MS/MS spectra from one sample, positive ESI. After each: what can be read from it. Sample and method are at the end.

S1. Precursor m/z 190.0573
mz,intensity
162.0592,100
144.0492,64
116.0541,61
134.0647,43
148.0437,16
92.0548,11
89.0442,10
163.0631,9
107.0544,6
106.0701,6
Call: Reads as aluminium adduct ion (AlC10H11O2+). (p = 0.58). tR 2.9 min.

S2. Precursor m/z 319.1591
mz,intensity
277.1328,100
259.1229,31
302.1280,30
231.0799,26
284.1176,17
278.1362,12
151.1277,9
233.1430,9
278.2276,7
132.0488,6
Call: Likely metal adduct ion. (p = 0.55). tR 3.0 min.

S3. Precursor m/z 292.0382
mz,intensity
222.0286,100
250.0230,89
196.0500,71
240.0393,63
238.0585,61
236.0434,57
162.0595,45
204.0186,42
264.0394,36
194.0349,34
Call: Likely metal adduct ion. (p = 0.74). tR 0.7 min.

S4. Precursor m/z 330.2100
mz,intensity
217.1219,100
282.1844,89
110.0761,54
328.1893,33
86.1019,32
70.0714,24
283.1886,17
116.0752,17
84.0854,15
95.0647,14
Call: No confident formula. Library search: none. tR 2.8 min.

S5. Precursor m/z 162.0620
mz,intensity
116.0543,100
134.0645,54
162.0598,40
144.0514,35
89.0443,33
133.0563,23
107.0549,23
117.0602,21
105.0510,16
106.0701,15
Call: C6H12NO2S+; most likely C6H11NO2S as [M+H]+. No structure assigned. (p = 0.86). tR 0.8 min.
Assigned peaks: 162.0598 = C6H12NO2S+ (precursor) | 134.0645 = C5H12NOS+ loss of CO | 116.0543 = C5H10NS+ loss of CH2O2 | 106.0701 = C4H12NS+ loss of C2O2

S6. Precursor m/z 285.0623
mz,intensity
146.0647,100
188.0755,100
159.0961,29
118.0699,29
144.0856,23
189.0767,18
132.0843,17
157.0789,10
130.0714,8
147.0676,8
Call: Ion formula probably C11H14N2O5P+. A better scan would help confirm this. Much of the strong signal is not assigned to this ion. tR 1.2 min.

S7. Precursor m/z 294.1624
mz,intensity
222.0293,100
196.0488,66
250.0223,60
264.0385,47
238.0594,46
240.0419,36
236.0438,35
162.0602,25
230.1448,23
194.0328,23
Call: Precursor loses CH2O2 + H2O to 230.1448. No confident formula. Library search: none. tR 0.7 min.

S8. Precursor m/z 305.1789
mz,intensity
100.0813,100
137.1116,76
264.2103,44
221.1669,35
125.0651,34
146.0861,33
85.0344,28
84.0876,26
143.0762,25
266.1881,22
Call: Ion formula probably C14H26NO6+. The selected precursor is its M+1 isotope peak. tR 2.6 min.

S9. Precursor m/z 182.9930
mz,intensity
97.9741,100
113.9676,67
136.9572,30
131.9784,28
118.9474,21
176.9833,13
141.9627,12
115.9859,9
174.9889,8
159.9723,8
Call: Likely inorganic or metal-containing ion. (p = 0.80). tR 0.2 min.

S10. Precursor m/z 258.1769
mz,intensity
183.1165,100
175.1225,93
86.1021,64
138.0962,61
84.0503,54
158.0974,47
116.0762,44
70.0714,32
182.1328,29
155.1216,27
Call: No confident formula. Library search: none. tR 2.7 min.

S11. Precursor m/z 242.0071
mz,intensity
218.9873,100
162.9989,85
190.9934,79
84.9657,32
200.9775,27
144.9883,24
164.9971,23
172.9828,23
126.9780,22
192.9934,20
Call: Likely inorganic or metal-containing ion. (p = 0.80). tR 0.4 min.

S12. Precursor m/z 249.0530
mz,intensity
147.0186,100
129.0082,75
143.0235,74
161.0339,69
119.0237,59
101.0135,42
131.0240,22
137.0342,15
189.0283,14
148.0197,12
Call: Reads as calcium adduct ion (CaC11H14N2Cl+). (p = 0.58). tR 0.3 min.

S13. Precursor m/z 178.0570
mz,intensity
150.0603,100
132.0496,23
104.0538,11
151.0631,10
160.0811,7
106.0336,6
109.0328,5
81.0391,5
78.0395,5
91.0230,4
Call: C6H12NO3S+; most likely C6H11NO3S as [M+H]+. No structure assigned. (p = 0.87). tR 1.0 min.
Structure candidates for C6H11NO3S [M+H]+, most likely first: N-formyl-l-methionine, CSCCC(NC=O)C(=O)O (12%) | 2-acetamido-4-sulfanylbutanoic acid, CC(=O)NC(CCS)C(=O)O (7%) | other (81%)
Assigned peaks: 150.0603 = C5H12NO2S+ loss of CO | 132.0496 = C5H10NOS+ loss of CH2O2 | 109.0328 = C3H9O2S+ loss of C3H3NO | 106.0336 = C3H8NOS+ loss of C3H4O2 | 104.0538 = C4H10NS+ loss of C2H2O3 | 91.0230 = C3H7OS+ loss of C3H5NO2

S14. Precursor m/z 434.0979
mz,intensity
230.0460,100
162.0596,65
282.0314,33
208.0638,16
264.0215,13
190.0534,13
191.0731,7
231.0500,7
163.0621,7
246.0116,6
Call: Tentative formulas, best first: C15H21N3O10P+, score 0.26. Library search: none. tR 2.9 min.

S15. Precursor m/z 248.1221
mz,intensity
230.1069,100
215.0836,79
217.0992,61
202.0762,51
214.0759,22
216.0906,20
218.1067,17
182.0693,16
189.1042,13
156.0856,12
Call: Likely metal adduct ion. (p = 0.51). tR 2.7 min.

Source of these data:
Sample origin: Mus musculus
Mass spectrometer: impact
Study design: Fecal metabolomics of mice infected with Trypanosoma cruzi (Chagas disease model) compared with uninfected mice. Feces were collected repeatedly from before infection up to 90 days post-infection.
Health: healthy
Latitude and longitude as deposited: 32.84 N, 117.26 W
Method: LC-MS C18 positive ESI, maXis Impact
Extract: 50% methanol
Material: feces
Treatment: uninfected control
Infection phase: post
Time: day 14 post-infection
Tags: Chagas, fecal, Trypanosoma cruzi
Accession: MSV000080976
